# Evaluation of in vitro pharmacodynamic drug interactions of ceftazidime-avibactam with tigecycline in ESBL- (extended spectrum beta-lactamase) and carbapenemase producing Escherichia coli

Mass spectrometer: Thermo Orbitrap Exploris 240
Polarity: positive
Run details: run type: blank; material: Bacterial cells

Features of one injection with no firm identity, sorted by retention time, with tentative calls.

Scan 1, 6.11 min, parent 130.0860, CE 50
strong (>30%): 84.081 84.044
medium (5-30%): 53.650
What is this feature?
[M+H]+ of C6H11NO2; best candidate, uncertain: Pipecolic acid, O=C(O)C1CCCCN1. The spectrum may be mixed.
Annotated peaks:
  m/z 84.081 C5H10N+
  m/z 84.044 C4H6NO+
Candidates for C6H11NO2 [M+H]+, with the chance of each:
  70% Pipecolic acid, O=C(O)C1CCCCN1
  30% other

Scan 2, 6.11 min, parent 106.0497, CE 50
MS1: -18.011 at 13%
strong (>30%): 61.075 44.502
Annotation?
Best ion formula, uncertain: C4H10NS+. What was isolated is the M+2 isotope of that ion.

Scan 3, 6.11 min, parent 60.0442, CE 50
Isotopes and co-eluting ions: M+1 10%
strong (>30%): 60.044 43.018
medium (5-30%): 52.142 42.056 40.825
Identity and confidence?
Composition C2H6NO+; not identified further.
Annotated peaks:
  m/z 60.044 C2H6NO+ precursor
  m/z 43.018 C2H3O+

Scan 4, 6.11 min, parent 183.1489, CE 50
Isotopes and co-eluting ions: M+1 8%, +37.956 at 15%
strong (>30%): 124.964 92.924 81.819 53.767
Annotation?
Composition C10H19N2O+; not identified further. A better scan would help confirm this. Some main peaks are unassigned, so the spectrum may be mixed.

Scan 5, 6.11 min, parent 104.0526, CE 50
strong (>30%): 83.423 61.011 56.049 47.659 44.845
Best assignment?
Composition C4H10NS+; not identified further. May be an in-source fragment. The spectrum may be mixed.
Annotated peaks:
  m/z 61.011 C2H5S+
  m/z 56.049 C3H6N+

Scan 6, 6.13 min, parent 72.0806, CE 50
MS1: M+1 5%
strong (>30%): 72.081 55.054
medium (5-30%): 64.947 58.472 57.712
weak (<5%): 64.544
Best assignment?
Composition C4H10N+; not identified further. A better scan would help confirm this.
Annotated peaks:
  m/z 72.081 C4H10N+ precursor
  m/z 55.054 C4H7+

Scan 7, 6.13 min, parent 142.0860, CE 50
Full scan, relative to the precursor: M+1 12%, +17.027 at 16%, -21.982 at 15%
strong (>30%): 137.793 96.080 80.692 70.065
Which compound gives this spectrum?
Composition C7H12NO2+; not identified further.
Annotated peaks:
  m/z 96.080 C6H10N+
  m/z 70.065 C4H8N+
Candidates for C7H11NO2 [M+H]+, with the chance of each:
  14% CC1OC(=O)C2CCCN12
  86% other

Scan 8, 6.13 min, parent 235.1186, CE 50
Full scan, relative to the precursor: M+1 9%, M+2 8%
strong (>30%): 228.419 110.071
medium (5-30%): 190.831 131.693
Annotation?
Composition C11H15N4O2+; not identified further. A better scan would help confirm this. Some main peaks are unassigned, so the spectrum may be mixed.

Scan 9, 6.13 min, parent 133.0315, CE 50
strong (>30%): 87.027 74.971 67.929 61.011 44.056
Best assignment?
C5H9O2S+; most likely C5H8O2S as [M+H]+. No structure assigned. Some main peaks are unassigned, so the spectrum may be mixed. The spectrum may be mixed.

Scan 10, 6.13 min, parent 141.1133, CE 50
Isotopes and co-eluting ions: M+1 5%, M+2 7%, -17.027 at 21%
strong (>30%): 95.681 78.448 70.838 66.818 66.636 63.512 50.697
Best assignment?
Composition C6H13N4+; not identified further. A better scan would help confirm this. Some main peaks are unassigned, so the spectrum may be mixed.

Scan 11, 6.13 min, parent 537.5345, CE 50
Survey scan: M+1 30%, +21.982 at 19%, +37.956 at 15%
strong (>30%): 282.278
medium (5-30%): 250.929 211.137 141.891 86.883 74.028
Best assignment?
Best ion formula, uncertain: C34H69N2O2+.

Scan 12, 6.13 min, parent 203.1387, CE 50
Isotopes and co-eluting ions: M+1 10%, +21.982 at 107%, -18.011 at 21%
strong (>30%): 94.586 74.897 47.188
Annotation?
Composition C9H19N2O3+; not identified further. A better scan would help confirm this. Some main peaks are unassigned, so the spectrum may be mixed.

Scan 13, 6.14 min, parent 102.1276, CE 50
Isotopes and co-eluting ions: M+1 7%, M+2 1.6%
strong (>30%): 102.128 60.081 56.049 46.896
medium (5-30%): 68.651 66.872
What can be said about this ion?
Composition C6H16N+; not identified further. A better scan would help confirm this.

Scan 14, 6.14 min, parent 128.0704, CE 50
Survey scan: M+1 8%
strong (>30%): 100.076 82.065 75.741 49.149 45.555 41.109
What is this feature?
Composition C6H10NO2+; not identified further. A better scan would help confirm this. Some main peaks are unassigned, so the spectrum may be mixed.

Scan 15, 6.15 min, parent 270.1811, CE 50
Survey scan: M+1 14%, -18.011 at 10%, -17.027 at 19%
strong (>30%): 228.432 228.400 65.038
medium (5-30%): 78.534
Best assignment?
Composition C13H24N3O3+; not identified further. A better scan would help confirm this. Some main peaks are unassigned, so the spectrum may be mixed.

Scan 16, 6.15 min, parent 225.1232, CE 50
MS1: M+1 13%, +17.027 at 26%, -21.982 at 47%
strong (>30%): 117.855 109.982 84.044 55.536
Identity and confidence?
Composition C11H17N2O3+; not identified further. A better scan would help confirm this. Some main peaks are unassigned, so the spectrum may be mixed.

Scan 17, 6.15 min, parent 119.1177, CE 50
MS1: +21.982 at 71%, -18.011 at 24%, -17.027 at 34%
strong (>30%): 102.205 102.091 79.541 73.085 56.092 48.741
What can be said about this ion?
C5H15N2O+; most likely C5H14N2O as [M+H]+. No structure assigned. Some main peaks are unassigned, so the spectrum may be mixed.

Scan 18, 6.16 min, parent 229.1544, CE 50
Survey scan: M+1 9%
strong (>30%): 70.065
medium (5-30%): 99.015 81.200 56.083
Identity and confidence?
Best ion formula, uncertain: C11H21N2O3+.
Annotated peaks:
  m/z 70.065 C4H8N+

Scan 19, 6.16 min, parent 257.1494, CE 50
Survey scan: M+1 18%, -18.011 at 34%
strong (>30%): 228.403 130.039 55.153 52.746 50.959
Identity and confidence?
Composition C12H21N2O4+; not identified further. A better scan would help confirm this. Some main peaks are unassigned, so the spectrum may be mixed.
